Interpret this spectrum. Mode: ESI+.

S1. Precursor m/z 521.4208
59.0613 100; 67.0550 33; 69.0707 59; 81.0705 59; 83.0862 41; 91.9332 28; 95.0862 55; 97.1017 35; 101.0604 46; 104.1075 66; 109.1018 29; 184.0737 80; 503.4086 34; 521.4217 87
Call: Low-mass fragments fit 109.1018 C8H13+, 104.1075 C5H14NO+, 97.1017 C7H13+, 95.0862 C7H11+, 83.0862 C6H11+, 81.0705 C6H9+, 69.0707 C5H9+, 67.0550 C5H7+, 59.0613 C2H7N2+. Often a marker: 104.1075 (choline); isomers are possible. RT 393 s.

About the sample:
Species: Homo sapiens
Acquired on: Q-Exactive
Preparation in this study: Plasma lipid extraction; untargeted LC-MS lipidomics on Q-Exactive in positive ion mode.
Material: plasma
Method: positive mode LC-MS, Q-Exactive
Clinical group: normal control
Dataset: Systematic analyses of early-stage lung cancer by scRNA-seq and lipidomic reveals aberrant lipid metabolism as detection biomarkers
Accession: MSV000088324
